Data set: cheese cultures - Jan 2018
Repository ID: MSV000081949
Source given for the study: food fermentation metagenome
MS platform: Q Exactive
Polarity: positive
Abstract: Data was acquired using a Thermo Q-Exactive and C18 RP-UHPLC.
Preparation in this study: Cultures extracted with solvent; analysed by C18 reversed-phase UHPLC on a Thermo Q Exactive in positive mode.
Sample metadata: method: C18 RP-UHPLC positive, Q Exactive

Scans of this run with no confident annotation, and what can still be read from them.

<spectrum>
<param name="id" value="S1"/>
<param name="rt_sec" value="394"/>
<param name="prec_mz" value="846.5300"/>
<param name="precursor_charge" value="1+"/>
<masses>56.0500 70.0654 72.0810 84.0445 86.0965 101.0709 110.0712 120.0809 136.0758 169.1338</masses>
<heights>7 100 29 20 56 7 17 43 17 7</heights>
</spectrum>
Small ions: 169.1338 C9H17N2O+, 136.0758 C8H10NO+, 120.0809 C8H10N+, 110.0712 C5H8N3+, 101.0709 C4H9N2O+, 86.0965 C5H12N+, 84.0445 C4H6NO+, 72.0810 C4H10N+, 70.0654 C4H8N+, 56.0500 C3H6N+. Possible markers: 136.0758 (tyrosine immonium), 120.0809 (phenylalanine immonium), 110.0712 (histidine immonium). Formula: undetermined. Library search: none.

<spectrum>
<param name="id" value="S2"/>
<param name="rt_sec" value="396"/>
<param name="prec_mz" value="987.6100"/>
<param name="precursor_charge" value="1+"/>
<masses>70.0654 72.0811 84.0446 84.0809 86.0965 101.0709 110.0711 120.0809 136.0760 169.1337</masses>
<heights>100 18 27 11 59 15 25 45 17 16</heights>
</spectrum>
Small ions: 169.1337 C9H17N2O+, 136.0760 C8H10NO+, 120.0809 C8H10N+, 110.0711 C5H8N3+, 101.0709 C4H9N2O+, 86.0965 C5H12N+, 84.0809 C5H10N+, 84.0446 C4H6NO+, 72.0811 C4H10N+, 70.0654 C4H8N+. Possible markers: 136.0760 (tyrosine immonium), 120.0809 (phenylalanine immonium), 110.0711 (histidine immonium). Formula: undetermined. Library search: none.

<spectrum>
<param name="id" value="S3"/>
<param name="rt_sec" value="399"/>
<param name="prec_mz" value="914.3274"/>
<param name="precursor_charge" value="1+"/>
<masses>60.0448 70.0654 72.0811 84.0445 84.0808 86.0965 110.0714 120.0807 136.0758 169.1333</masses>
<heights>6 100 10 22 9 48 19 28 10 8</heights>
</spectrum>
Small ions: 169.1333 C9H17N2O+, 136.0758 C8H10NO+, 120.0807 C8H10N+, 110.0714 C5H8N3+, 86.0965 C5H12N+, 84.0808 C5H10N+, 84.0445 C4H6NO+, 72.0811 C4H10N+, 70.0654 C4H8N+, 60.0448 C2H6NO+. Possible markers: 120.0807 (phenylalanine immonium), 110.0714 (histidine immonium), 86.0965 (leucine or isoleucine immonium). Formula: undetermined. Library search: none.

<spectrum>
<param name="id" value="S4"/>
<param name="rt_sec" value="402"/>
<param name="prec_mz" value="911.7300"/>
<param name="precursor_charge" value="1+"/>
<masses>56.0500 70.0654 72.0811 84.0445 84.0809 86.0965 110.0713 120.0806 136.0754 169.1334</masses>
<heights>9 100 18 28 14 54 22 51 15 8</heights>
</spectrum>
Small ions: 169.1334 C9H17N2O+, 136.0754 C8H10NO+, 120.0806 C8H10N+, 110.0713 C5H8N3+, 86.0965 C5H12N+, 84.0809 C5H10N+, 84.0445 C4H6NO+, 72.0811 C4H10N+, 70.0654 C4H8N+, 56.0500 C3H6N+. Possible markers: 136.0754 (tyrosine immonium), 120.0806 (phenylalanine immonium), 110.0713 (histidine immonium). Formula: undetermined. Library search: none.

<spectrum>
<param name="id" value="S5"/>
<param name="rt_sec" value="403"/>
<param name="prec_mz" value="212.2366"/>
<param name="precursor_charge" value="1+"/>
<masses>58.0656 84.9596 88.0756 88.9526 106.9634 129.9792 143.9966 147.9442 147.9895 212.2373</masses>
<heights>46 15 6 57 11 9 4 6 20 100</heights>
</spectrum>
Ion formula probably C14H30N+.

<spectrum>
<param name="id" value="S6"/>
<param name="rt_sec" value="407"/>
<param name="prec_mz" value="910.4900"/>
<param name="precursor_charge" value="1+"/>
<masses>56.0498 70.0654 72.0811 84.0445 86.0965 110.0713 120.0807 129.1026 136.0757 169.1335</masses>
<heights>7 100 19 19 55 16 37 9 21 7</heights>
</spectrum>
Small ions: 169.1335 C9H17N2O+, 136.0757 C8H10NO+, 129.1026 C6H13N2O+, 120.0807 C8H10N+, 110.0713 C5H8N3+, 86.0965 C5H12N+, 84.0445 C4H6NO+, 72.0811 C4H10N+, 70.0654 C4H8N+, 56.0498 C3H6N+. Possible markers: 136.0757 (tyrosine immonium), 120.0807 (phenylalanine immonium), 110.0713 (histidine immonium). Formula: undetermined. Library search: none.

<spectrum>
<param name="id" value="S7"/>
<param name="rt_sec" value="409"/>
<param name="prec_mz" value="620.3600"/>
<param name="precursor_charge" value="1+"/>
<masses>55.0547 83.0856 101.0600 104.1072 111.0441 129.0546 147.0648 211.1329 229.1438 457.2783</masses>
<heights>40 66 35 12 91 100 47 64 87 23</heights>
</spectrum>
Small ions: 129.0546 C6H9O3+, 111.0441 C6H7O2+, 104.1072 C5H14NO+, 101.0600 C5H9O2+, 83.0856 C6H11+, 55.0547 C4H7+. Formula candidates: C37H50NO7+ 0.12. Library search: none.

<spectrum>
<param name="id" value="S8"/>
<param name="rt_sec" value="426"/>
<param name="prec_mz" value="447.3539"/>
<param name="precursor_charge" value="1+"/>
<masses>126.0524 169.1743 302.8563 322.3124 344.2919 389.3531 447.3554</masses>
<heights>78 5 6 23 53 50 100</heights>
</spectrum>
[M+Na]+ of C25H48N2O3; a weak lead is CCCCCCCCC=CCCCCCCCC(=O)NCCC[N+](C)(C)CC(=O)[O-] or something close to it.
Peaks: 126.0524: C4H9NNaO2+ | 344.2919: C21H39NNaO+ (C4H9NO2 lost) | 389.3531: C25H45N2O+ (H3NaO2 lost) | 447.3554: precursor
Chance of each structure for C25H48N2O3 [M+Na]+: CCCCCCCCC=CCCCCCCCC(=O)NCCC[N+](C)(C)CC(=O)[O-], p=53% | none of these, p=47%

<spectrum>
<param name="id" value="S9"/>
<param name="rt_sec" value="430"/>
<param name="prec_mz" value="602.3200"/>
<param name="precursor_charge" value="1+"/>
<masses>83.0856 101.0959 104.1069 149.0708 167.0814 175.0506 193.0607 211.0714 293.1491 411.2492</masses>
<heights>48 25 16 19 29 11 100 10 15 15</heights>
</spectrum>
Small ions: 167.0814 C8H11N2O2+, 104.1069 C5H14NO+, 101.0959 C6H13O+, 83.0856 C6H11+. Possible markers: 104.1069 (choline). Formula: undetermined. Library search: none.

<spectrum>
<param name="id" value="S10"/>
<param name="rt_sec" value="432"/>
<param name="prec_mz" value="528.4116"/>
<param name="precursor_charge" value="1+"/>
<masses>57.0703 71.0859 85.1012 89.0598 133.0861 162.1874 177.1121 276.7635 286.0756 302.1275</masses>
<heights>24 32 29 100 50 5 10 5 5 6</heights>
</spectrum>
[M+NH4]+ of C26H54O9; probably CCCCCCCCCCOCCOCCOCCOCCOCCOCCOCCOCCO or a near isomer. Likely class: Organooxygen compounds.
Peaks: 57.0703: C4H9+ | 71.0859: C5H11+ | 85.1012: C6H13+ | 89.0598: C4H9O2+ | 133.0861: C6H13O3+ | 177.1121: C8H17O4+
Chance of each structure for C26H54O9 [M+NH4]+: CCCCCCCCCCOCCOCCOCCOCCOCCOCCOCCOCCO, p=70% | none of these, p=30%

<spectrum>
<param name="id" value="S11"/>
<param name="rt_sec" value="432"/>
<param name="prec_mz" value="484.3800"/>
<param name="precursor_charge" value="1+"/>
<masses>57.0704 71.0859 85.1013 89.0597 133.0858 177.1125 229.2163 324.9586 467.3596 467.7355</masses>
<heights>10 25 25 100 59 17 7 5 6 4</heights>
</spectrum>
Small ions: 133.0858 C6H13O3+, 89.0597 C4H9O2+, 85.1013 C6H13+, 71.0859 C5H11+, 57.0704 C4H9+. Possible markers: 133.0858 (polyethylene glycol unit), 89.0597 (polyethylene glycol unit). Formula: undetermined. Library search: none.

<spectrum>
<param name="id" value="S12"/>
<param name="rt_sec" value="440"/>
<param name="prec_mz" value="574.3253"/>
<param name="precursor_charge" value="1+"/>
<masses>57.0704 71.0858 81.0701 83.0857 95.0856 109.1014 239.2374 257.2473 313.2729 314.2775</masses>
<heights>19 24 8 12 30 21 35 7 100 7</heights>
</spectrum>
Tentatively the lipid SQMG 16:0 (C25H48O11S, [M+NH4]+).
Peaks: 57.0704: C4H9+ | 71.0858: C5H11+ | 81.0701: C6H9+ | 83.0857: C6H11+ | 95.0856: C7H11+ | 109.1014: C8H13+ | 239.2374: C16H31O+ | 257.2473: C16H33O2+ | 313.2729: C19H37O3+

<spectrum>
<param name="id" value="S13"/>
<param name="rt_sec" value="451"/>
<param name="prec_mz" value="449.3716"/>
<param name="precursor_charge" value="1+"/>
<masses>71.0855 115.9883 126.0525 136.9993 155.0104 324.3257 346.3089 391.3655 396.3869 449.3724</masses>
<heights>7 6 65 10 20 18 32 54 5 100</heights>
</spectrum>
[M+Na]+ of C25H50N2O3; a weak lead is carboxymethyl-dimethyl-[3-(octadecanoylamino)propyl]azanium, CCCCCCCCCCCCCCCCCC(=O)NCCC[N+](C)(C)CC(=O)[O-] or something close to it.
Peaks: 71.0855: C5H11+ | 126.0525: C4H9NNaO2+ | 324.3257: C21H42NO+ (C4H8NNaO2 lost) | 346.3089: C21H41NNaO+ (C4H9NO2 lost) | 391.3655: C23H48N2NaO+ (C2H2O2 lost) | 449.3724: precursor
Chance of each structure for C25H50N2O3 [M+Na]+: carboxymethyl-dimethyl-[3-(octadecanoylamino)propyl]azanium, CCCCCCCCCCCCCCCCCC(=O)NCCC[N+](C)(C)CC(=O)[O-], p=55% | none of these, p=45%

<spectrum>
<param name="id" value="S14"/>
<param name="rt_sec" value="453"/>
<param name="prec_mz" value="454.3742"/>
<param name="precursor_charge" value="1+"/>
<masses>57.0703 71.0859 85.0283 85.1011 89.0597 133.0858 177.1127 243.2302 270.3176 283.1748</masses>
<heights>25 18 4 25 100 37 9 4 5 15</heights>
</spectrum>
[M+NH4]+ of C23H48O7; a weak lead is CCCCCCCCCCCOCCOCCOCCOCCOCCOCCO or something close to it. Likely class: Organooxygen compounds.
Peaks: 57.0703: C4H9+ | 71.0859: C5H11+ | 85.0283: C4H5O2+ | 85.1011: C6H13+ | 89.0597: C4H9O2+ | 133.0858: C6H13O3+ | 177.1127: C8H17O4+ | 283.1748: C12H27O7+ (C11H25N lost)
Chance of each structure for C23H48O7 [M+NH4]+: CCCCCCCCCCCOCCOCCOCCOCCOCCOCCO, p=66% | none of these, p=34%

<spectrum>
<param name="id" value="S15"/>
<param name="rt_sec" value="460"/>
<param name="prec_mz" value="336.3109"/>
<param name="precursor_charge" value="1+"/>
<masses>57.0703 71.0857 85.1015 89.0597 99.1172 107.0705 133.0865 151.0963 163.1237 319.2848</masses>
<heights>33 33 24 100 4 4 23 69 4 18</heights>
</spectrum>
[M+NH4]+ of C18H38O4; probably Triethylene Glycol Monododecyl Ether, CCCCCCCCCCCCOCCOCCOCCO or a near isomer. Likely class: Organooxygen compounds.
Peaks: 57.0703: C4H9+ | 71.0857: C5H11+ | 85.1015: C6H13+ | 99.1172: C7H15+ | 107.0705: C4H11O3+ | 151.0963: C6H15O4+ (C12H27N lost) | 319.2848: C18H39O4+ (NH3 lost)
Chance of each structure for C18H38O4 [M+NH4]+: Triethylene Glycol Monododecyl Ether, CCCCCCCCCCCCOCCOCCOCCO, p=78% | 2-[2-[2-(10-methylundecoxy)ethoxy]ethoxy]ethanol, CC(C)CCCCCCCCCOCCOCCOCCO, p=3% | none of these, p=19%

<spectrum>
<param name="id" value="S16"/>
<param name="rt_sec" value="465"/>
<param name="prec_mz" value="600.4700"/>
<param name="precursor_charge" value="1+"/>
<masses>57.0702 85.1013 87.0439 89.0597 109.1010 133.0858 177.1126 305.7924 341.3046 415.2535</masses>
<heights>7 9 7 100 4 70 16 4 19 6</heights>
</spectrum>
[M+NH4]+ of C30H62O10; probably Polidocanol, CCCCCCCCCCCCOCCOCCOCCOCCOCCOCCOCCOCCOCCO or a near isomer. Likely class: Organooxygen compounds.
Peaks: 57.0702: C4H9+ | 85.1013: C6H13+ | 87.0439: C4H7O2+ | 89.0597: C4H9O2+ | 109.1010: C8H13+ | 133.0858: C6H13O3+ | 177.1126: C8H17O4+ | 415.2535: C18H39O10+ (C12H27N lost)
Chance of each structure for C30H62O10 [M+NH4]+: Polidocanol, CCCCCCCCCCCCOCCOCCOCCOCCOCCOCCOCCOCCOCCO, p=86% | none of these, p=14%

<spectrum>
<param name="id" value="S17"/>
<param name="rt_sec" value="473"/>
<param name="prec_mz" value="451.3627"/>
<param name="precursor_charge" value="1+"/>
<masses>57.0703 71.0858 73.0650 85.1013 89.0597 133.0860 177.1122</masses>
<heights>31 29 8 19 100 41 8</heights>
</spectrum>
[M+H]+ of C24H50O7; a weak lead is Hexaethylene glycol monododecyl ether, CCCCCCCCCCCCOCCOCCOCCOCCOCCOCCO or something close to it. Likely class: Organooxygen compounds.
Peaks: 57.0703: C4H9+ | 71.0858: C5H11+ | 73.0650: C4H9O+ | 85.1013: C6H13+
Chance of each structure for C24H50O7 [M+H]+: Hexaethylene glycol monododecyl ether, CCCCCCCCCCCCOCCOCCOCCOCCOCCOCCO, p=56% | none of these, p=44%

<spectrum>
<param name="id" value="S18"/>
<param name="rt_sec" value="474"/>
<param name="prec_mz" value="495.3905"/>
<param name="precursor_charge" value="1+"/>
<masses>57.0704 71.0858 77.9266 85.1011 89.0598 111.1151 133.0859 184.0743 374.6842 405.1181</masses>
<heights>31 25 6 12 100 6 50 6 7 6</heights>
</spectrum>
Ion C26H55O8+, likely [M+H]+ of C26H54O8; structure open. Likely class: Organooxygen compounds.
Peaks: 57.0704: C4H9+ | 71.0858: C5H11+ | 85.1011: C6H13+ | 89.0598: C4H9O2+ | 133.0859: C6H13O3+
Chance of each structure for C26H54O8 [M+H]+: Dodecylheptaglycol, CCCCCCCCCCCCOCCOCCOCCOCCOCCOCCOCCO, p=48% | none of these, p=52%

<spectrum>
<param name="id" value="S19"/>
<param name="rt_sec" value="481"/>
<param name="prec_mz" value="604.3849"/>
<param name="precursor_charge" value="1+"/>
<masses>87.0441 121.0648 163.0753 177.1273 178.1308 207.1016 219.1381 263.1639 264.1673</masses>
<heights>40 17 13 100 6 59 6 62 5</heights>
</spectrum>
[M+NH4]+ of C34H50O8, probably Cc1cc(CCC(=O)OCCOCCOCCOC(=O)CCc2cc(C)c(O)c(C(C)(C)C)c2)cc(C(C)(C)C)c1O. Likely class: Benzene and substituted derivatives.
Peaks: 87.0441: C4H7O2+ | 121.0648: C8H9O+ | 163.0753: C10H11O2+ | 177.1273: C12H17O+ from *Cc1cc(C)c(O)c(C(C)(C)C)c1 | 207.1016: C12H15O3+ | 219.1381: C14H19O2+ from *C(=O)CCc1cc(C)c(O)c(C(C)(C)C)c1 | 263.1639: C16H23O3+ from *CCOC(=O)CCc1cc(C)c(O)c(C(C)(C)C)c1
Chance of each structure for C34H50O8 [M+NH4]+: Cc1cc(CCC(=O)OCCOCCOCCOC(=O)CCc2cc(C)c(O)c(C(C)(C)C)c2)cc(C(C)(C)C)c1O, p=85% | none of these, p=15%

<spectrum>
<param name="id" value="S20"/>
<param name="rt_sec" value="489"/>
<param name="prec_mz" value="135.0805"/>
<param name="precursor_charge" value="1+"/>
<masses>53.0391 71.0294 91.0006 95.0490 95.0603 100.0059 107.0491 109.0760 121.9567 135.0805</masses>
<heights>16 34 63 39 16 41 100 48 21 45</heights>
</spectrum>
Composition C9H11O+; not identified further.

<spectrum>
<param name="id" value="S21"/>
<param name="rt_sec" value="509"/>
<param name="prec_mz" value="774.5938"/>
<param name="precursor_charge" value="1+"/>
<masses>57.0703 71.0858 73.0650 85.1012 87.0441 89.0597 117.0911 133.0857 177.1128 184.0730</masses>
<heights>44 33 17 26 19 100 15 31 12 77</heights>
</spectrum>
Small ions: 133.0857 C6H13O3+, 117.0911 C6H13O2+, 89.0597 C4H9O2+, 87.0441 C4H7O2+, 85.1012 C6H13+, 73.0650 C4H9O+, 71.0858 C5H11+, 57.0703 C4H9+. Possible markers: 133.0857 (polyethylene glycol unit), 89.0597 (polyethylene glycol unit). Formula: undetermined. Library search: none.

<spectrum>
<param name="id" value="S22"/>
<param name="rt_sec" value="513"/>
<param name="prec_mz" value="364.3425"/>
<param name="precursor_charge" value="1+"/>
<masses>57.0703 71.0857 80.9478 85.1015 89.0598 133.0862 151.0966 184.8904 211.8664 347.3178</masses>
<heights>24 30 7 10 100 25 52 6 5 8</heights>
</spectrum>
[M+NH4]+ of C20H42O4; a weak lead is 2-[2-(2-tetradecoxyethoxy)ethoxy]ethanol, CCCCCCCCCCCCCCOCCOCCOCCO or something close to it. Likely class: Organooxygen compounds.
Peaks: 57.0703: C4H9+ | 71.0857: C5H11+ | 85.1015: C6H13+ | 151.0966: C6H15O4+
Chance of each structure for C20H42O4 [M+NH4]+: 2-[2-(2-tetradecoxyethoxy)ethoxy]ethanol, CCCCCCCCCCCCCCOCCOCCOCCO, p=70% | none of these, p=30%

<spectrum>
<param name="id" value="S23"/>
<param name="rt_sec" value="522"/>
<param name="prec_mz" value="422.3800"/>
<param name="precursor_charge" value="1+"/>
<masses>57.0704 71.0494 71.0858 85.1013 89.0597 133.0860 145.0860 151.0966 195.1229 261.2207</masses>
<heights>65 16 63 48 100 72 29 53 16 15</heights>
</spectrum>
Small ions: 151.0966 C6H15O4+, 145.0860 C7H13O3+, 133.0860 C6H13O3+, 89.0597 C4H9O2+, 85.1013 C6H13+, 71.0858 C5H11+, 71.0494 C4H7O+, 57.0704 C4H9+. Possible markers: 133.0860 (polyethylene glycol unit), 89.0597 (polyethylene glycol unit). Formula: undetermined. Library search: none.

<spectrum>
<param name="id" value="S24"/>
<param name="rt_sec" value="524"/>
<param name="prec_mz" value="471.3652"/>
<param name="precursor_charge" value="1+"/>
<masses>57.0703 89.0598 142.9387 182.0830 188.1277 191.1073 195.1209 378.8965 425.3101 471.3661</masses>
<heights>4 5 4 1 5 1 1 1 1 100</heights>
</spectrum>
Composition C25H52NaO6+; not identified further. Another ion of the same compound would help confirm this.

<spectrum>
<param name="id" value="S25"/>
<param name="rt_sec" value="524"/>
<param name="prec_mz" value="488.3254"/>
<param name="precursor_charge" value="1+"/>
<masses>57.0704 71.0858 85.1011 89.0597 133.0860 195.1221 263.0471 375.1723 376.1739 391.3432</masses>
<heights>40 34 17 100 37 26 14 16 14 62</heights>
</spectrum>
[M+NH4]+ of C22H46O8S; probably CCCCCCCCCCCCCCOCCOCCOCCOCCOS(=O)(=O)O or a near isomer. Likely class: Organic sulfuric acids and derivatives.
Peaks: 57.0704: C4H9+ | 71.0858: C5H11+ | 85.1011: C6H13+ | 89.0597: C4H9O2+ | 133.0860: C6H13O3+ | 195.1221: C8H19O5+ | 391.3432: C22H47O5+ (H3NO3S lost)
Chance of each structure for C22H46O8S [M+NH4]+: CCCCCCCCCCCCCCOCCOCCOCCOCCOS(=O)(=O)O, p=71% | none of these, p=29%

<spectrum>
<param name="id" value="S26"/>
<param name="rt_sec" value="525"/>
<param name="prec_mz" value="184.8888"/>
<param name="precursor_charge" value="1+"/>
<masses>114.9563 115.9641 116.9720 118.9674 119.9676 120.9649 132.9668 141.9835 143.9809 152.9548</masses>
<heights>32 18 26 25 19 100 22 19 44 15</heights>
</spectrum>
Reads as inorganic or metal-containing ion.

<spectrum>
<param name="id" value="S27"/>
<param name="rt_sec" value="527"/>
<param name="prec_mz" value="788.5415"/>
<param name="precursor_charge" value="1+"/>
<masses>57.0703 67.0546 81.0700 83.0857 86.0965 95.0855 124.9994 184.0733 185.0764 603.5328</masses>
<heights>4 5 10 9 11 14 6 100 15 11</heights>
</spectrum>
Likely the lipid PS 36:2 (C42H78NO10P, [M+H]+).
Peaks: 57.0703: C4H9+ | 67.0546: C5H7+ | 81.0700: C6H9+ | 83.0857: C6H11+ | 86.0965: C5H12N+ | 95.0855: C7H11+ | 124.9994: C2H6O4P+ | 184.0733: C5H15NO4P+ | 603.5328: C39H71O4+ (C3H8NO6P lost)

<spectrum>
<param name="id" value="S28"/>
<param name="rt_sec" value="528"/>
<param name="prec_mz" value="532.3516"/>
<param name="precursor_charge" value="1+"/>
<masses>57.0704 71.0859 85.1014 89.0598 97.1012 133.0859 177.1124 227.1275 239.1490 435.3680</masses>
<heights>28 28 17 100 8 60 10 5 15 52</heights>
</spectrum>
[M+NH4]+ of C24H50O9S; a weak lead is CCCCCCCCCCCCCCOCCOCCOCCOCCOCCOS(=O)(=O)O or something close to it. Likely class: Organic sulfuric acids and derivatives.
Peaks: 57.0704: C4H9+ | 71.0859: C5H11+ | 85.1014: C6H13+ | 89.0598: C4H9O2+ | 97.1012: C7H13+ | 133.0859: C6H13O3+ | 177.1124: C8H17O4+ | 227.1275: C12H19O4+ | 239.1490: C10H23O6+ | 435.3680: C24H51O6+ (H3NO3S lost)
Chance of each structure for C24H50O9S [M+NH4]+: CCCCCCCCCCCCCCOCCOCCOCCOCCOCCOS(=O)(=O)O, p=69% | none of these, p=31%

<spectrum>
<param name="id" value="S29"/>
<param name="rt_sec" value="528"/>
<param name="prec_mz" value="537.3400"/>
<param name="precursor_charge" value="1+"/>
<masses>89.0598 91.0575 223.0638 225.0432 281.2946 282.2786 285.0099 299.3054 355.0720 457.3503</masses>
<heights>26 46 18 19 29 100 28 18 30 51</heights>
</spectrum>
Small ions: 89.0598 C4H9O2+. Possible markers: 89.0598 (polyethylene glycol unit). Formula: undetermined. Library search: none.

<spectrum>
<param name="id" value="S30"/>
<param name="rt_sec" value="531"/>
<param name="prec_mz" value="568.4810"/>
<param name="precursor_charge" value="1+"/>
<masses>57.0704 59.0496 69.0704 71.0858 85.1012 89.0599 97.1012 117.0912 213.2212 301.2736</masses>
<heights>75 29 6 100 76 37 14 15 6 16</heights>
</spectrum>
[M+NH4]+ of C30H62O8; a weak lead is CCCCCCCCCCCCOCC(C)OCC(C)OCC(C)OCC(C)OCCOCCOCCO or something close to it. Likely class: Organooxygen compounds.
Peaks: 57.0704: C4H9+ | 59.0496: C3H7O+ | 69.0704: C5H9+ | 71.0858: C5H11+ | 85.1012: C6H13+ | 97.1012: C7H13+ | 117.0912: C6H13O2+ | 213.2212: C14H29O+ | 301.2736: C18H37O3+
Chance of each structure for C30H62O8 [M+NH4]+: CCCCCCCCCCCCOCC(C)OCC(C)OCC(C)OCC(C)OCCOCCOCCO, p=22% | CCCCCCCCCCCCCOCC(C)OCC(C)OCC(C)OCCOCCOCCOCCO, p=14% | none of these, p=64%

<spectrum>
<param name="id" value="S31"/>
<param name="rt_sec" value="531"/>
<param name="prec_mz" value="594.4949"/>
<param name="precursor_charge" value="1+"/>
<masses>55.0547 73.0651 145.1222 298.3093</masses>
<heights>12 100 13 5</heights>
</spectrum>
Ion formula probably C32H68NO8+.
Peaks: 55.0547: C4H7+ | 73.0651: C4H9O+ | 145.1222: C8H17O2+
Chance of each structure for C32H64O8 [M+NH4]+: 1,6,11,16,21,26,31,36-octaoxacyclotetracontane, C1CCOCCCCOCCCCOCCCCOCCCCOCCCCOCCCCOCCCCOC1, p=32% | none of these, p=68%

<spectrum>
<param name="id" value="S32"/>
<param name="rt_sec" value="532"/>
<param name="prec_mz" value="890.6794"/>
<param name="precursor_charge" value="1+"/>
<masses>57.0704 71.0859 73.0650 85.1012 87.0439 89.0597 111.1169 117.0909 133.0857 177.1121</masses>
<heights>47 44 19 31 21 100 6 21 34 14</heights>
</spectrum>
[M+NH4]+ of C45H92O15; a weak lead is CCCCCCCCCCCCCCCCCOCCOCCOCCOCCOCCOCCOCCOCCOCCOCCOCCOCCOCCOCCO or something close to it. Likely class: Organooxygen compounds.
Peaks: 57.0704: C4H9+ | 71.0859: C5H11+ | 73.0650: C4H9O+ | 85.1012: C6H13+ | 87.0439: C4H7O2+ | 89.0597: C4H9O2+ | 111.1169: C8H15+ | 117.0909: C6H13O2+ | 133.0857: C6H13O3+ | 177.1121: C8H17O4+

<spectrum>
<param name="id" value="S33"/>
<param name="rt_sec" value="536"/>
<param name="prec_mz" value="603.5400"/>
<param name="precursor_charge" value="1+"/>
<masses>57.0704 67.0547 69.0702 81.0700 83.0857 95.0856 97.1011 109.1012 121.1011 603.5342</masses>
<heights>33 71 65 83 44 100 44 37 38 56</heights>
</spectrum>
Small ions: 121.1011 C9H13+, 109.1012 C8H13+, 97.1011 C7H13+, 95.0856 C7H11+, 83.0857 C6H11+, 81.0700 C6H9+, 69.0702 C5H9+, 67.0547 C5H7+, 57.0704 C4H9+. Formula: undetermined. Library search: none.

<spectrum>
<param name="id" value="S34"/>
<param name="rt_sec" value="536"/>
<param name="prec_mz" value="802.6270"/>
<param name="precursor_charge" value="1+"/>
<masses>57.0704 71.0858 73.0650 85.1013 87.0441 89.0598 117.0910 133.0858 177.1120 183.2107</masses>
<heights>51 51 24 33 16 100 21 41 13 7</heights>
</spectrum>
Ion formula probably C41H88NO13+.
Peaks: 57.0704: C4H9+ | 71.0858: C5H11+ | 73.0650: C4H9O+ | 85.1013: C6H13+ | 87.0441: C4H7O2+ | 89.0598: C4H9O2+ | 117.0910: C6H13O2+ | 133.0858: C6H13O3+ | 177.1120: C8H17O4+ | 183.2107: C13H27+
Chance of each structure for C41H84O13 [M+NH4]+: CCCCCCCCCCCCCOCCOCCOCCOCCOCCOCCOCCOCCOCCOCCOCCOCCOCCCC, p=15% | CCCCCCCCCCCCCCCCCOCCOCCOCCOCCOCCOCCOCCOCCOCCOCCOCCOCCO, p=8% | none of these, p=77%
